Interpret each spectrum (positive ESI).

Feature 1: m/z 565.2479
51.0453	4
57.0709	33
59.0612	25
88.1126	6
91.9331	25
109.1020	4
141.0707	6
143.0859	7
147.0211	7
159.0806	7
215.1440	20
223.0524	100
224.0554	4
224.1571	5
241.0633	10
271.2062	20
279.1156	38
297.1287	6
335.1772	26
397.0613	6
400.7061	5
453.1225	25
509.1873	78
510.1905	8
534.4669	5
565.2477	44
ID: Ion formula probably C29H43O7P2+. (p = 0.57). Observed at 6.8 min.
Fragment ions: 57.0709 C4H9+; 109.1020 C8H13+; 141.0707 C11H9+; 143.0859 C11H11+; 147.0211 C5H8O3P+; 159.0806 C11H11O+; 215.1440 C15H19O+; 241.0633 C11H14O4P+; 271.2062 C19H27O+; 397.0613 C17H19O7P2+; 453.1225 C21H27O7P2+; 509.1873 C25H35O7P2+; 565.2477 precursor

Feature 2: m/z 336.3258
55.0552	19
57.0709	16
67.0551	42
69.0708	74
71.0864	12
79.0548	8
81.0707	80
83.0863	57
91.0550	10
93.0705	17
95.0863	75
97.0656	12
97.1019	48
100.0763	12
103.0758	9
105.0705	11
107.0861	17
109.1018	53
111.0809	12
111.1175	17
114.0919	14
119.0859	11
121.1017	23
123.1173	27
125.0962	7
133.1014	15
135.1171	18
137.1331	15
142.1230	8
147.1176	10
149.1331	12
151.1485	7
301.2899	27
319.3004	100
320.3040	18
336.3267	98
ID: Tentatively the lipid FA 22:2 amide (C22H41NO, [M+H]+). (p = 0.92). Observed at 6.8 min.
Fragment ions: 55.0552 C4H7+; 57.0709 C4H9+; 67.0551 C5H7+; 69.0708 C5H9+; 71.0864 C5H11+; 79.0548 C6H7+; 81.0707 C6H9+; 83.0863 C6H11+; 91.0550 C7H7+; 93.0705 C7H9+; 95.0863 C7H11+; 97.0656 C6H9O+; 97.1019 C7H13+; 100.0763 C5H10NO+; 105.0705 C8H9+; 107.0861 C8H11+; 109.1018 C8H13+; 111.0809 C7H11O+; 111.1175 C8H15+; 114.0919 C6H12NO+; 119.0859 C9H11+; 121.1017 C9H13+; 123.1173 C9H15+; 125.0962 C8H13O+; 133.1014 C10H13+; 135.1171 C10H15+; 137.1331 C10H17+; 142.1230 C8H16NO+; 147.1176 C11H15+; 149.1331 C11H17+; 151.1485 C11H19+; 301.2899 C22H37+; 319.3004 C22H39O+; 336.3267 precursor

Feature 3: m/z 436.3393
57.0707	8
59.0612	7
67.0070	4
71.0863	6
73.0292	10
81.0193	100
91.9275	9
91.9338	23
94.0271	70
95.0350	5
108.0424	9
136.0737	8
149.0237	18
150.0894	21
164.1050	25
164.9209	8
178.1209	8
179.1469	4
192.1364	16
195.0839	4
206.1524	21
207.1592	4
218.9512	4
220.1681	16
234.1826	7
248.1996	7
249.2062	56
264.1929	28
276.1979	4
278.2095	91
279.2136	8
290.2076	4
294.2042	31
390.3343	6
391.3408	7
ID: Ion formula probably C26H46NO4+. This scan alone may not settle the call. (p = 0.64). Observed at 6.8 min.
Fragment ions: 57.0707 C4H9+; 71.0863 C5H11+; 73.0292 C3H5O2+; 81.0193 CH5O4+; 95.0350 C2H7O4+; 149.0237 C8H5O3+; 207.1592 C10H23O4+; 249.2062 C13H29O4+

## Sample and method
MS platform: Q-Exactive
Preparation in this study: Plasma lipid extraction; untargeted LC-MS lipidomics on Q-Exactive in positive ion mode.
Run type: pooled QC
Study: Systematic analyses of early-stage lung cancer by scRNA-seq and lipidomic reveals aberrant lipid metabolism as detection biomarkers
